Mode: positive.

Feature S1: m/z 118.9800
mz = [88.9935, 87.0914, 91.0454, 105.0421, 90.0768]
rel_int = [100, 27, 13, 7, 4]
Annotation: Reads as inorganic or metal-containing ion. This scan alone may not settle the call. Estimated probability 0.78. Retention 755 s.

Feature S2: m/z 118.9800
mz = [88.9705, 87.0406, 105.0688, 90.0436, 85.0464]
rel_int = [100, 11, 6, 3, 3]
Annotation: Reads as inorganic or metal-containing ion. This scan alone may not settle the call. Estimated probability 0.78. Retention 756 s.

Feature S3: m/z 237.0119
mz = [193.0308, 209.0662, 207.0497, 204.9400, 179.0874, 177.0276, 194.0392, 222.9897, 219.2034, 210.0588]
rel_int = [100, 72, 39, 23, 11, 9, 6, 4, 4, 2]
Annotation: Reads as inorganic or metal-containing ion. This scan alone may not settle the call. Estimated probability 0.78. Retention 757 s.

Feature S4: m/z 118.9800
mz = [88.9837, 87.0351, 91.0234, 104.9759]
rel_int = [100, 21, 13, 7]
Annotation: Reads as inorganic or metal-containing ion. This scan alone may not settle the call. Estimated probability 0.78. Retention 758 s.

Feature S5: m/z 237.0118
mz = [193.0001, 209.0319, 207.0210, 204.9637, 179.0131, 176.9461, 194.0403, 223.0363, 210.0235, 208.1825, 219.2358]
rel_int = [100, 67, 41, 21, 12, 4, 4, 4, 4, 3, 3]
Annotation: Reads as inorganic or metal-containing ion. This scan alone may not settle the call. Estimated probability 0.76. Retention 759 s.

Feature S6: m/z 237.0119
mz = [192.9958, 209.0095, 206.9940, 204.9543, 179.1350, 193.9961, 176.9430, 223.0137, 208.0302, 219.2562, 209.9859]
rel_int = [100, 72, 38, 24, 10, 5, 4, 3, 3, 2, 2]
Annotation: Reads as inorganic or metal-containing ion. This scan alone may not settle the call. Estimated probability 0.78. Retention 760 s.

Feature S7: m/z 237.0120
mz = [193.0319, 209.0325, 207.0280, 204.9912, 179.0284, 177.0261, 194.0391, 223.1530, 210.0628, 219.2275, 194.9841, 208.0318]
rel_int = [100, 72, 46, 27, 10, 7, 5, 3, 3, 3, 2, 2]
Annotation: Reads as inorganic or metal-containing ion. This scan alone may not settle the call. Estimated probability 0.67. Retention 761 s.

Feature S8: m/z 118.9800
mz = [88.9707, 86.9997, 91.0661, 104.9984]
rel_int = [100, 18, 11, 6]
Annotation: Reads as inorganic or metal-containing ion. This scan alone may not settle the call. Estimated probability 0.78. Retention 763 s.

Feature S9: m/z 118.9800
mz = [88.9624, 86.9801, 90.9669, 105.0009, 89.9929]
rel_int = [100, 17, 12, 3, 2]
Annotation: Reads as inorganic or metal-containing ion. Estimated probability 0.65. Retention 765 s.

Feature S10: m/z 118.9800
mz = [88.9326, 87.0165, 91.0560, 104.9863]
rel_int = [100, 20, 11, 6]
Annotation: Reads as inorganic or metal-containing ion. This scan alone may not settle the call. Estimated probability 0.78. Retention 768 s.

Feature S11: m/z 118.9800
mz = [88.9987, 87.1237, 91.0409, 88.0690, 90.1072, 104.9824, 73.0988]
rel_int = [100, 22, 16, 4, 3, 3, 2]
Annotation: Reads as inorganic or metal-containing ion. This scan alone may not settle the call. Estimated probability 0.78. Retention 769 s.

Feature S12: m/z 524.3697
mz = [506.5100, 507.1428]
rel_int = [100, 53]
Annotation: Ion formula probably C26H55NO7P+. This scan alone may not settle the call. Some main peaks are unassigned, so the spectrum may be mixed. Retention 769 s.

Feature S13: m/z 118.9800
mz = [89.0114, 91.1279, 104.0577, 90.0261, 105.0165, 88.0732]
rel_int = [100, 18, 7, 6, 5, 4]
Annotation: Reads as inorganic or metal-containing ion. This scan alone may not settle the call. Estimated probability 0.78. Retention 774 s.

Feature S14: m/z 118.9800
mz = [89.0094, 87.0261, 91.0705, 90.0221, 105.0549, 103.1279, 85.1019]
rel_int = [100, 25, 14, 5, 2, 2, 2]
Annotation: Reads as inorganic or metal-containing ion. This scan alone may not settle the call. Estimated probability 0.78. Retention 777 s.

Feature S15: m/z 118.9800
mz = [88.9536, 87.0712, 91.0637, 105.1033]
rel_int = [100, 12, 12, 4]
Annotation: Reads as inorganic or metal-containing ion. This scan alone may not settle the call. Estimated probability 0.78. Retention 778 s.

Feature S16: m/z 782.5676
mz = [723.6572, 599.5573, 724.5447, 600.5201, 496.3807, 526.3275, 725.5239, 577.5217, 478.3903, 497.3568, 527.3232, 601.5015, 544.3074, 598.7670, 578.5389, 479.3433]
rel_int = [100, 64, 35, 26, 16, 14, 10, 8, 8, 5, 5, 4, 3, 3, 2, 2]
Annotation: Ion formula probably C44H81NO8P+. This scan alone may not settle the call. Retention 779 s.

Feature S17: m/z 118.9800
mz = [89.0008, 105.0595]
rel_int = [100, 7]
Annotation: Reads as inorganic or metal-containing ion. This scan alone may not settle the call. Estimated probability 0.78. Retention 780 s.

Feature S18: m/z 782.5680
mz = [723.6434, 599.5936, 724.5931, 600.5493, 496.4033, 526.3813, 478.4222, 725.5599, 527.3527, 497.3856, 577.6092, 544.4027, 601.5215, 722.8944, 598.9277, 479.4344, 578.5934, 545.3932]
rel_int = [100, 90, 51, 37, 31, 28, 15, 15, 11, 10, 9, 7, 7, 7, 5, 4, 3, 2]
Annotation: Ion formula probably C44H81NO8P+. This scan alone may not settle the call. Retention 780 s.

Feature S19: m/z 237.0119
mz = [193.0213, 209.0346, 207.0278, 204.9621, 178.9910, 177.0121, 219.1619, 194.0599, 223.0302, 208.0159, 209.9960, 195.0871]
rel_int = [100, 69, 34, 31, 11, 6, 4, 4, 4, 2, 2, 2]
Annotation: Reads as inorganic or metal-containing ion. This scan alone may not settle the call. Estimated probability 0.78. Retention 781 s.

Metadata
Acquired on: LTQ Orbitrap Velos (Thermo Scientific)
Run details: run type: pooled QC
Data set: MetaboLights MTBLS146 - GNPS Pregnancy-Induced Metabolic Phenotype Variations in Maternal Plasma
Keywords: Homo sapiens
MassIVE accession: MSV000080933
